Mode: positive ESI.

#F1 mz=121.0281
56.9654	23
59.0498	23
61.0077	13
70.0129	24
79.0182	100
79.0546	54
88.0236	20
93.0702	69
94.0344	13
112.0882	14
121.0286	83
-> Tentative composition C7H5O2+. A better scan would help confirm this. It comes off at 565 s.

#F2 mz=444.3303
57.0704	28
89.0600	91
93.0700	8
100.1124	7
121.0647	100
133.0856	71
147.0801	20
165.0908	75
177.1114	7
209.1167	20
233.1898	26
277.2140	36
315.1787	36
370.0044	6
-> Likely CC(C)(C)CC(C)(C)c1ccc(OCCOCCOCCOCCOCCO)cc1 (C24H42O6, [M+NH4]+). Class: Benzene and substituted derivatives. It comes off at 575 s.
Ranked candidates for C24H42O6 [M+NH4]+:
- CC(C)(C)CC(C)(C)c1ccc(OCCOCCOCCOCCOCCO)cc1 0.75
- other 0.25
Peak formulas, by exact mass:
- m/z 57.0704 C4H9+
- m/z 93.0700 C7H9+
- m/z 121.0647 C8H9O+
- m/z 147.0801 C10H11O+
- m/z 165.0908 C10H13O2+
- m/z 209.1167 C12H17O3+
- m/z 233.1898 C16H25O+
- m/z 315.1787 C16H27O6+

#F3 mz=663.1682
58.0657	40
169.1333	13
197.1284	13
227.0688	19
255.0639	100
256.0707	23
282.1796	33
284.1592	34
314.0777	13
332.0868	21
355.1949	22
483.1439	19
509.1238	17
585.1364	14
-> Tentative composition C34H31O14+. A better scan would help confirm this. It comes off at 563 s.
Ranked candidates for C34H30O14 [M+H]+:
- Viriditoxin, COC(=O)CC1Cc2cc3c(-c4c(OC)cc(O)c5c(O)c6c(cc45)CC(CC(=O)OC)OC6=O)c(OC)cc(O)c3c(O)c2C(=O)O1 0.14
- other 0.86
Peak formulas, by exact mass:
- m/z 227.0688 C14H11O3+
- m/z 255.0639 C15H11O4+
- m/z 314.0777 C17H14O6+•
- m/z 332.0868 C17H16O7+•
- m/z 483.1439 C29H23O7+
- m/z 509.1238 C30H21O8+
- m/z 585.1364 C32H25O11+ (loss of C2H6O3)

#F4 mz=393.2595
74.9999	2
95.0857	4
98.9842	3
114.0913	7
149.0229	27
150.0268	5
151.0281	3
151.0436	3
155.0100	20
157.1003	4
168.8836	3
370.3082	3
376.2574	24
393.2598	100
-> Composition C21H38NaO5+; not identified further. Another ion of the same compound would help confirm this. It comes off at 573 s.
Peak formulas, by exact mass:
- m/z 95.0857 C7H11+
- m/z 157.1003 C12H13+
- m/z 393.2598 C21H38NaO5+ precursor

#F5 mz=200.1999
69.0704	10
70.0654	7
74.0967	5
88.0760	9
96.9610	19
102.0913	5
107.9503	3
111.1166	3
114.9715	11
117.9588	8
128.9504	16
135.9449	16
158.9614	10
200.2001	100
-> C12H26NO+; most likely C12H25NO as [M+H]+. No structure assigned. It comes off at 571 s.

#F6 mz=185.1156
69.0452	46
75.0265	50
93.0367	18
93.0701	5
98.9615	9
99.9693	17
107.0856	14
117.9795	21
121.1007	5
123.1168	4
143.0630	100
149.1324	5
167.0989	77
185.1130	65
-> Low-mass fragments fit 107.0856 C8H11+, 93.0701 C7H9+. Formula: undetermined. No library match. It comes off at 582 s.

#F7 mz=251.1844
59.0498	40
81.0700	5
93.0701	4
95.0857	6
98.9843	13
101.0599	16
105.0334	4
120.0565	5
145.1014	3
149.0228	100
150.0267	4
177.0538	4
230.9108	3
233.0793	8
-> Tentative composition C12H27O5+. This spectrum alone may not be enough to confirm it. Some main peaks are unassigned, so the spectrum may be mixed. It comes off at 577 s.

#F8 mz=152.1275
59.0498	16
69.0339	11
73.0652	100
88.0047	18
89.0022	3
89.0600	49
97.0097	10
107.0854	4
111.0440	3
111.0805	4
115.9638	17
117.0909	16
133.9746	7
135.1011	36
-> Likely 2-(2-Ethoxyethoxy)ethanol, CCOCCOCCO (C6H14O3, [M+NH4]+). Class: Organooxygen compounds. It comes off at 575 s.
Ranked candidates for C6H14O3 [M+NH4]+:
- 2-(2-Ethoxyethoxy)ethanol, CCOCCOCCO 0.77
- other 0.23
Peak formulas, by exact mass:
- m/z 59.0498 C3H7O+ (loss of C3H11NO2)
- m/z 69.0339 C4H5O+ (loss of C2H13NO2)
- m/z 73.0652 C4H9O+ (loss of C2H9NO2)
- m/z 89.0600 C4H9O2+ (loss of C2H9NO)
- m/z 117.0909 C6H13O2+ (loss of H2O + NH3)
- m/z 135.1011 C6H15O3+ (loss of NH3)

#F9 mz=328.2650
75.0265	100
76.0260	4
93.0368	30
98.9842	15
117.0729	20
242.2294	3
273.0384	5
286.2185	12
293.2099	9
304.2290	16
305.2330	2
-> Neutral losses: C3H6 to 286.2185. Tentative formulas, best first: C19H38NOS+, score 0.45. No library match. It comes off at 571 s.

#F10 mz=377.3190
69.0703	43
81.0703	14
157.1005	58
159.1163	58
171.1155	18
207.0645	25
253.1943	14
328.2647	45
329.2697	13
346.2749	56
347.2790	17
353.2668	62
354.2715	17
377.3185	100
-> Composition C28H41+; not identified further. A better scan would help confirm this. It comes off at 576 s.

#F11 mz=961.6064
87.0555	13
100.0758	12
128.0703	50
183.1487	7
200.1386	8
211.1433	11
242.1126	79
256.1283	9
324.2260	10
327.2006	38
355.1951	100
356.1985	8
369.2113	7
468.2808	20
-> Low-mass fragments fit 100.0758 C5H10NO+, 87.0555 C3H7N2O+. Formula: undetermined. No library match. It comes off at 564 s.

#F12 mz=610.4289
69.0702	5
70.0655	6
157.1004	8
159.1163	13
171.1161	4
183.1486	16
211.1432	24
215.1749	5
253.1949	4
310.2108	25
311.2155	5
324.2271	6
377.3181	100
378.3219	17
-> Composition C34H60NO8+; not identified further. A better scan would help confirm this. Some main peaks are unassigned, so the spectrum may be mixed. It comes off at 576 s.

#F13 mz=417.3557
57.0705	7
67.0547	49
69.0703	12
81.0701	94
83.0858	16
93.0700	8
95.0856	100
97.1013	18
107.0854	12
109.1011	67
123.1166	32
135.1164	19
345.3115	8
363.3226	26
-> C24H49O5+; most likely C24H48O5 as [M+H]+. No structure assigned. It comes off at 572 s.
Peak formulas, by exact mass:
- m/z 57.0705 C4H9+
- m/z 67.0547 C5H7+
- m/z 69.0703 C5H9+
- m/z 81.0701 C6H9+
- m/z 83.0858 C6H11+
- m/z 93.0700 C7H9+
- m/z 95.0856 C7H11+
- m/z 97.1013 C7H13+
- m/z 107.0854 C8H11+
- m/z 109.1011 C8H13+
- m/z 123.1166 C9H15+
- m/z 135.1164 C10H15+

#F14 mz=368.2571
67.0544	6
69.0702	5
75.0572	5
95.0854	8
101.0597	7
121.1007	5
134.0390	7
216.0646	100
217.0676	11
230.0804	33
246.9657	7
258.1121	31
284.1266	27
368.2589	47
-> Tentative composition C24H34NO2+. A better scan would help confirm this. It comes off at 572 s.

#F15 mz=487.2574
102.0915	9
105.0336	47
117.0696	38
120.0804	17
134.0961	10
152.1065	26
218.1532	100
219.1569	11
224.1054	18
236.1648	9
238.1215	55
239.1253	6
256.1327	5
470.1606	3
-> Low-mass fragments fit 134.0961 C9H12N+, 120.0804 C8H10N+, 117.0696 C9H9+, 102.0915 C5H12NO+. Commonly read as 120.0804 (phenylalanine immonium), though other structures fit. Formula: undetermined. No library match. It comes off at 564 s.

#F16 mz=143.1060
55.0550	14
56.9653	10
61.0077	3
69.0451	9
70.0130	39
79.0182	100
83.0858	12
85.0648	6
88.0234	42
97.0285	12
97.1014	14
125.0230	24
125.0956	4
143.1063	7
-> C8H15O2+; most likely C8H14O2 as [M+H]+. No structure assigned. Some main peaks are unassigned, so the spectrum may be mixed. It comes off at 562 s.

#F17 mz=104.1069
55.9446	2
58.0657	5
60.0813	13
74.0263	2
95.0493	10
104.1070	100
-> Composition C5H14NO+; not identified further. Class: Organonitrogen compounds. A better scan would help confirm this. It comes off at 581 s.
Peak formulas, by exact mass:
- m/z 58.0657 C3H8N+ (loss of C2H6O)
- m/z 60.0813 C3H10N+ (loss of C2H4O)
- m/z 104.1070 C5H14NO+ precursor

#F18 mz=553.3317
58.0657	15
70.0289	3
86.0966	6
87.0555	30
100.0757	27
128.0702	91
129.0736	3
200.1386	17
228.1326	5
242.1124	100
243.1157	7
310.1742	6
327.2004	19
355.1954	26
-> Tentative composition C26H45N6O7+. It comes off at 567 s.
Peak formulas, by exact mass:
- m/z 58.0657 C3H8N+
- m/z 86.0966 C5H12N+
- m/z 87.0555 C3H7N2O+
- m/z 100.0757 C5H10NO+
- m/z 128.0702 C6H10NO2+
- m/z 200.1386 C9H18N3O2+
- m/z 242.1124 C10H16N3O4+
- m/z 355.1954 C16H27N4O5+

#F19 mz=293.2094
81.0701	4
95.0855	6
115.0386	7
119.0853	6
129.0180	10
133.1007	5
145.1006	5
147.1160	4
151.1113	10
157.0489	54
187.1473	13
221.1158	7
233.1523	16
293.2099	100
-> Composition C18H29O3+; not identified further. A better scan would help confirm this. It comes off at 571 s.
Peak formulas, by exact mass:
- m/z 81.0701 C6H9+
- m/z 95.0855 C7H11+
- m/z 115.0386 C5H7O3+
- m/z 119.0853 C9H11+
- m/z 133.1007 C10H13+
- m/z 145.1006 C11H13+
- m/z 147.1160 C11H15+
- m/z 151.1113 C10H15O+
- m/z 187.1473 C14H19+
- m/z 221.1158 C13H17O3+ (loss of C5H12)
- m/z 233.1523 C15H21O2+ (loss of C3H8O)
- m/z 293.2099 C18H29O3+ precursor

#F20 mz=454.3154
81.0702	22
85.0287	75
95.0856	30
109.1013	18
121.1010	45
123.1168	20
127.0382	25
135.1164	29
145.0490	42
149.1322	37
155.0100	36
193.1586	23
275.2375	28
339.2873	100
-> C25H44NO6+; most likely C25H40O6 as [M+NH4]+. No structure assigned. It comes off at 564 s.
Peak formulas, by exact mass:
- m/z 81.0702 C6H9+
- m/z 85.0287 C4H5O2+
- m/z 95.0856 C7H11+
- m/z 109.1013 C8H13+
- m/z 121.1010 C9H13+
- m/z 123.1168 C9H15+
- m/z 127.0382 C6H7O3+
- m/z 135.1164 C10H15+
- m/z 145.0490 C6H9O4+
- m/z 149.1322 C11H17+
- m/z 193.1586 C13H21O+
- m/z 275.2375 C19H31O+
- m/z 339.2873 C21H39O3+

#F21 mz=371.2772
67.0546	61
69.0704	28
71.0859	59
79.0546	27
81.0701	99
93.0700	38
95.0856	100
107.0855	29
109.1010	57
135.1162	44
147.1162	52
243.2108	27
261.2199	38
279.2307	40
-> C21H39O5+; most likely C21H38O5 as [M+H]+. No structure assigned. It comes off at 572 s.
Peak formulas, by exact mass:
- m/z 67.0546 C5H7+
- m/z 69.0704 C5H9+
- m/z 71.0859 C5H11+
- m/z 79.0546 C6H7+
- m/z 81.0701 C6H9+
- m/z 93.0700 C7H9+
- m/z 95.0856 C7H11+
- m/z 107.0855 C8H11+
- m/z 109.1010 C8H13+
- m/z 135.1162 C10H15+
- m/z 147.1162 C11H15+
- m/z 243.2108 C18H27+
- m/z 261.2199 C18H29O+
- m/z 279.2307 C18H31O2+ (loss of C3H8O3)

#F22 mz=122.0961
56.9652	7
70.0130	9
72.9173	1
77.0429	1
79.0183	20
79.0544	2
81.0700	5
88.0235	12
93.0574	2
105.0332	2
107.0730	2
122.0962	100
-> Composition C8H12N+; not identified further. A better scan would help confirm this. It comes off at 580 s.

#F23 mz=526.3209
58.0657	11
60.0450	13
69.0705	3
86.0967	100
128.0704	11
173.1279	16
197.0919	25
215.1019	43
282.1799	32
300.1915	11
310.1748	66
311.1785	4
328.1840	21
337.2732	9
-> Low-mass fragments fit 86.0967 C5H12N+, 60.0450 C2H6NO+, 58.0657 C3H8N+. Commonly read as 86.0967 (leucine or isoleucine immonium), though other structures fit. Formula: undetermined. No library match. It comes off at 576 s.

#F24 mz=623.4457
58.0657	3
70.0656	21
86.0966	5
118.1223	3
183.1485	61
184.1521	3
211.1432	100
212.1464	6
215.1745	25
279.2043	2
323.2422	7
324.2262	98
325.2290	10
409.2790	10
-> Tentatively CCC(C)C(NC(=O)C1CCCN1)C(=O)NC(CC(C)C)C(=O)NC(C)(C)C(=O)N1CCCC1C(=O)NC(CO)CC(C)C or a related isomer (C32H58N6O6, [M+H]+). Class: Polypeptides. It comes off at 574 s.
Ranked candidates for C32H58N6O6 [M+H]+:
- CCC(C)C(NC(=O)C1CCCN1)C(=O)NC(CC(C)C)C(=O)NC(C)(C)C(=O)N1CCCC1C(=O)NC(CO)CC(C)C 0.17
- CC(C)CC(CO)NC(=O)C1CCCN1C(=O)C(C)(C)NC(=O)C(CC(C)C)NC(=O)C1CCCN1C(=O)C(N)CC(C)C (in silico) 0.03
- other 0.80
Peak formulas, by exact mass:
- m/z 70.0656 C4H8N+
- m/z 86.0966 C5H12N+
- m/z 183.1485 C10H19N2O+
- m/z 211.1432 C11H19N2O2+
- m/z 215.1745 C11H23N2O2+
- m/z 409.2790 C21H37N4O4+

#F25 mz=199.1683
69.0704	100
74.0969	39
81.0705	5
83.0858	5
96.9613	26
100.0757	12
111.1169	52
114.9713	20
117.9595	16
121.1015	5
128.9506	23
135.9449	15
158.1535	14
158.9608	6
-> Composition C12H23O2+; not identified further. A better scan would help confirm this. It comes off at 576 s.

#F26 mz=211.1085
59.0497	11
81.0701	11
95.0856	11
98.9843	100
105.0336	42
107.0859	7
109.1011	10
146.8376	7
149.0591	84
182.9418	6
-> Tentative composition C8H20O4P+. Class: Organic phosphoric acids and derivatives. It comes off at 569 s.
Ranked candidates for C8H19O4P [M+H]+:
- Di-n-butyl phosphate, CCCCOP(=O)(O)OCCCC 0.30
- other 0.70
Peak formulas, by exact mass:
- m/z 59.0497 C3H7O+
- m/z 81.0701 C6H9+
- m/z 95.0856 C7H11+
- m/z 98.9843 H4O4P+
- m/z 107.0859 C8H11+
- m/z 109.1011 C8H13+

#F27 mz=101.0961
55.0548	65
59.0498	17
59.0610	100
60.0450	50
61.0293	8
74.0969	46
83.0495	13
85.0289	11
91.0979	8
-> Tentative composition C6H13O+. A better scan would help confirm this. Some main peaks are unassigned, so the spectrum may be mixed. It comes off at 574 s.

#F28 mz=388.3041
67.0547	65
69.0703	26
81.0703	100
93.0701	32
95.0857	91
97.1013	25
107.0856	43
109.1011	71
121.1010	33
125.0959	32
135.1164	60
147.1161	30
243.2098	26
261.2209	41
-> C21H42NO5+; most likely C21H38O5 as [M+NH4]+. No structure assigned. It comes off at 575 s.
Peak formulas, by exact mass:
- m/z 67.0547 C5H7+
- m/z 69.0703 C5H9+
- m/z 81.0703 C6H9+
- m/z 93.0701 C7H9+
- m/z 95.0857 C7H11+
- m/z 97.1013 C7H13+
- m/z 107.0856 C8H11+
- m/z 109.1011 C8H13+
- m/z 121.1010 C9H13+
- m/z 125.0959 C8H13O+
- m/z 135.1164 C10H15+
- m/z 147.1161 C11H15+
- m/z 243.2098 C18H27+
- m/z 261.2209 C18H29O+

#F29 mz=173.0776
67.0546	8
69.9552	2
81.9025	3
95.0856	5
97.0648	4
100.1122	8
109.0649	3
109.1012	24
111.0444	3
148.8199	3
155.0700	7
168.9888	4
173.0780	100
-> Tentative composition C6H14NaO4+. A better scan would help confirm this. It comes off at 576 s.

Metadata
The study covers: Bacteria, Fungi
MS platform: Q Exactive Plus
Preparation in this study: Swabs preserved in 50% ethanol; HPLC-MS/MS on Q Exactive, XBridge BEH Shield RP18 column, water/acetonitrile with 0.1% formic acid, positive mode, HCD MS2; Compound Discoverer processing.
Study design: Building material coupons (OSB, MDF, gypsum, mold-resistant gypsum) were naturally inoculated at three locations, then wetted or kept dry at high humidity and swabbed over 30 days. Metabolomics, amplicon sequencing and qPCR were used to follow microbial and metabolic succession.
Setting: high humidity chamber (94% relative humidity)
Material: building material coupon swab
Dataset: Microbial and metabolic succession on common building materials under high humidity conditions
Tags: metabolomics, built environment
MassIVE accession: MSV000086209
